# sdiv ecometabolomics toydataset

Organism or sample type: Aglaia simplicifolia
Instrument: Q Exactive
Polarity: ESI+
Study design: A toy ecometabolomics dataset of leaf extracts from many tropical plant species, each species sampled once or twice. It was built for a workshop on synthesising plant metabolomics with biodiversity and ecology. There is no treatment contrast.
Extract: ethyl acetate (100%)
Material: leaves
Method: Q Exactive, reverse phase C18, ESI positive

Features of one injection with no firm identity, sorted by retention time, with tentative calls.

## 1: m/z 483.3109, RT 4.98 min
strong (>30%): 483.311 [precursor] 465.296
medium (5-30%): 197.133 [C15H17+] 195.117 [C15H15+] 183.117 [C14H15+] 173.133 [C13H17+] 161.096 [C11H13O+] 159.117 [C12H15+] 157.101 [C12H13+] 147.117 [C11H15+] 145.102 [C11H13+] 133.101 131.086 [C10H11+] 121.101 [C9H13+] 119.086 [C9H11+] 107.086 [C8H11+] 105.071 [C8H9+] 99.044 [C5H7O2+] 97.065 [C6H9O+] 95.086 [C7H11+] 83.050 [C5H7O+] 69.071 [C5H9+]
Result: Ion formula C30H43O5+; adduct and structure open.

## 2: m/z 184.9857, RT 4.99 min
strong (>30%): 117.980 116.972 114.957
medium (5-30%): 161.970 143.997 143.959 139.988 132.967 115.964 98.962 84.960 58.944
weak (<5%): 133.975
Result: Likely inorganic or metal-containing ion.

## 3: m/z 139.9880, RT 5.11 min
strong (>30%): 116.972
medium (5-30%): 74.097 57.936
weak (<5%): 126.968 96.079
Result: Likely inorganic or metal-containing ion. This scan alone may not settle the call.

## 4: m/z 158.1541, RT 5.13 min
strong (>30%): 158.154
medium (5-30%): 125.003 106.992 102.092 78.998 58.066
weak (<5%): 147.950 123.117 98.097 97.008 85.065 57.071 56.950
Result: Ion formula C9H20NO+; adduct and structure open. This scan alone may not settle the call.

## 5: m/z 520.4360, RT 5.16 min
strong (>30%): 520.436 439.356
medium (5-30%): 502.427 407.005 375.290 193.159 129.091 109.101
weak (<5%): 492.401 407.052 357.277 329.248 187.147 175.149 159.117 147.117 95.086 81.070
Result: Ion formula C32H58NO4+; adduct and structure open.

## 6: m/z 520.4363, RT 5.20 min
strong (>30%): 520.436 [precursor] 457.368 [C30H49O3+] 439.356 125.096 [C8H13O+]
medium (5-30%): 421.346 [C30H45O+] 411.134 402.105 324.245 245.189 211.169 [C13H23O2+] 193.158 [C13H21O+] 187.148 [C14H19+] 175.148 [C13H19+] 171.118 [C13H15+] 146.968 144.172 127.112 [C8H15O+] 109.101 [C8H13+] 107.086 [C8H11+] 95.086 [C7H11+] 93.071 [C7H9+] 72.959
Result: Likely formula C32H54O4 ([M+NH4]+, ion C32H58NO4+).

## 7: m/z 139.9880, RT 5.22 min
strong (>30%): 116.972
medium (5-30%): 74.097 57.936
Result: Likely inorganic or metal-containing ion. This scan alone may not settle the call.

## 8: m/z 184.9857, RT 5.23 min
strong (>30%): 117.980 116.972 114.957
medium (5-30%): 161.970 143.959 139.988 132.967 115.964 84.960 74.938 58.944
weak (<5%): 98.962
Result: Likely inorganic or metal-containing ion.

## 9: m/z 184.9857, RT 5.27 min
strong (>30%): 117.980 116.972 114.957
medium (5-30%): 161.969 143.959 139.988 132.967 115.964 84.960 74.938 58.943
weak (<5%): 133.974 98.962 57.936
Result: Likely inorganic or metal-containing ion.

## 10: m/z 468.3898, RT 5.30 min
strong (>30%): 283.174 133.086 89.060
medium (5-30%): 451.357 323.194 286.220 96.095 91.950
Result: Likely formula C24H50O7 ([M+NH4]+, ion C24H54NO7+). Likely class: Organooxygen compounds. This scan alone may not settle the call.
Chance of each structure for C24H50O7 [M+NH4]+: 0.41 Hexaethylene glycol monododecyl ether, CCCCCCCCCCCCOCCOCCOCCOCCOCCOCCO | 0.04 CCCCCCCCCCC(C)OCCOCCOCCOCCOCCOCCO (in silico) | 0.03 CCCCCCCC(CCCC)OCCOCCOCCOCCOCCOCCO | 0.52 other

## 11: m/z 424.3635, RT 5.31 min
strong (>30%): 239.149 [C10H23O6+] 133.086 89.060
medium (5-30%): 407.337 [C22H47O6+] 311.853 280.134 103.910
weak (<5%): 54.969
Result: Likely Laureth-5, CCCCCCCCCCCCOCCOCCOCCOCCOCCO or a close isomer (C22H46O6, [M+NH4]+). Likely class: Organooxygen compounds.
Chance of each structure for C22H46O6 [M+NH4]+: 0.24 Laureth-5, CCCCCCCCCCCCOCCOCCOCCOCCOCCO | 0.17 CCCCCCCCCCC(C)OCCOCCOCCOCCOCCO | 0.09 CCCCCCCCCC(CC)OCCOCCOCCOCCOCCO | 0.04 CCCCCCCC(CCCC)OCCOCCOCCOCCOCCO | 0.46 other

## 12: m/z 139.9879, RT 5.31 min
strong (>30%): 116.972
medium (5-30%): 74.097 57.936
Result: Likely inorganic or metal-containing ion. This scan alone may not settle the call.

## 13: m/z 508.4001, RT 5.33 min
strong (>30%): 439.357
medium (5-30%): 421.347 375.290 [C24H39O3+] 329.247 311.237 245.190 [C17H25O+] 193.159 [C13H21O+] 187.148 [C14H19+] 175.149 [C13H19+] 159.116 [C12H15+] 135.117 [C10H15+] 133.101 125.096 [C8H13O+] 123.117 [C9H15+] 121.102 [C9H13+] 119.086 [C9H11+] 109.102 [C8H13+] 107.086 [C8H11+] 95.086 [C7H11+] 93.071 [C7H9+] 83.086 [C6H11+] 81.071 [C6H9+]
Result: Likely formula C30H50O5 ([M+NH4]+, ion C30H54NO5+).

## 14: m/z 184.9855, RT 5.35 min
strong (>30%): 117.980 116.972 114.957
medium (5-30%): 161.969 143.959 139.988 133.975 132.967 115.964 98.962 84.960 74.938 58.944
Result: Likely inorganic or metal-containing ion.

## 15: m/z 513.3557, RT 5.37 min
strong (>30%): 513.355 [precursor]
medium (5-30%): 495.346 [C30H48NaO4+] 481.329 [C29H46NaO4+] 411.288 [C25H40NaO3+]
weak (<5%): 442.225 353.244 179.105 [C9H16NaO2+] 123.078 [C6H12NaO+] 114.080 91.944 80.024
Result: Tentative composition C30H50NaO5+.

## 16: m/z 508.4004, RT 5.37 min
strong (>30%): 439.356 125.096 [C8H13O+] 109.102 [C8H13+] 95.086 [C7H11+]
medium (5-30%): 421.345 397.309 329.247 245.192 [C17H25O+] 227.179 205.157 193.159 [C13H21O+] 187.148 [C14H19+] 159.116 147.117 [C11H15+] 145.101 [C11H13+] 135.117 [C10H15+] 133.101 121.101 [C9H13+] 119.086 [C9H11+] 107.086 [C8H11+] 93.070 [C7H9+] 81.071 [C6H9+]
Result: Likely formula C30H50O5 ([M+NH4]+, ion C30H54NO5+).

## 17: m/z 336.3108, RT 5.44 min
strong (>30%): 319.283 151.096 [C6H15O4+] 89.060 57.071 [C4H9+]
medium (5-30%): 133.086 97.102 [C7H13+] 95.086 [C7H11+] 85.102 [C6H13+] 83.086 [C6H11+] 81.071 [C6H9+] 71.086 [C5H11+] 69.071 [C5H9+]
weak (<5%): 301.289 109.102 [C8H13+] 67.055 [C5H7+]
Result: Likely Triethylene Glycol Monododecyl Ether, CCCCCCCCCCCCOCCOCCOCCO or a close isomer (C18H38O4, [M+NH4]+). Likely class: Organooxygen compounds.
Chance of each structure for C18H38O4 [M+NH4]+: 0.78 Triethylene Glycol Monododecyl Ether, CCCCCCCCCCCCOCCOCCOCCO | 0.03 2-[2-[2-(10-methylundecoxy)ethoxy]ethoxy]ethanol, CC(C)CCCCCCCCCOCCOCCOCCO | 0.19 other

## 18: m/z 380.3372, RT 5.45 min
strong (>30%): 363.310 [C20H43O5+] 195.123 [C8H19O5+] 89.060
medium (5-30%): 133.086 85.102 [C6H13+] 71.086 [C5H11+] 57.071 [C4H9+]
weak (<5%): 177.112 99.117
Result: Likely 3,6,9,12-Tetraoxatetracosan-1-ol, CCCCCCCCCCCCOCCOCCOCCOCCO or a close isomer (C20H42O5, [M+NH4]+). Likely class: Organooxygen compounds.
Chance of each structure for C20H42O5 [M+NH4]+: 0.78 3,6,9,12-Tetraoxatetracosan-1-ol, CCCCCCCCCCCCOCCOCCOCCOCCO | 0.05 2-[2-[2-[2-(5-methylundecoxy)ethoxy]ethoxy]ethoxy]ethanol, CCCCCCC(C)CCCCOCCOCCOCCOCCO | 0.17 other

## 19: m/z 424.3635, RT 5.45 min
strong (>30%): 407.336 239.148 133.086 89.060
medium (5-30%): 190.872 85.101 [C6H13+] 71.086 [C5H11+] 57.071 [C4H9+]
Result: Likely Laureth-5, CCCCCCCCCCCCOCCOCCOCCOCCOCCO or a close isomer (C22H46O6, [M+NH4]+). Likely class: Organooxygen compounds.
Chance of each structure for C22H46O6 [M+NH4]+: 0.75 Laureth-5, CCCCCCCCCCCCOCCOCCOCCOCCOCCO | 0.25 other

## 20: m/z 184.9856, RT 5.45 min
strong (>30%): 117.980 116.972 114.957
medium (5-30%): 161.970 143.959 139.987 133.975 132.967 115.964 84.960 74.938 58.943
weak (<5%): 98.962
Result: Likely inorganic or metal-containing ion.

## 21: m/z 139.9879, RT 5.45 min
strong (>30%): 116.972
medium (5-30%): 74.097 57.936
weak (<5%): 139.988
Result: Likely inorganic or metal-containing ion.

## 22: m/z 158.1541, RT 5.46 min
strong (>30%): 158.154 [precursor]
medium (5-30%): 125.003 123.117 [C9H15+] 106.992 102.092 [C5H12NO+] 58.066 [C3H8N+] 57.071 [C4H9+]
weak (<5%): 98.096 [C6H12N+] 93.860 78.998 72.082 [C4H10N+] 70.066 [C4H8N+]
Result: [M+H]+ of C9H19NO, probably 2,2,6,6-Tetramethyl-4-piperidinol, CC1(C)CC(O)CC(C)(C)N1.
Chance of each structure for C9H19NO [M+H]+: 0.72 2,2,6,6-Tetramethyl-4-piperidinol, CC1(C)CC(O)CC(C)(C)N1 | 0.28 other
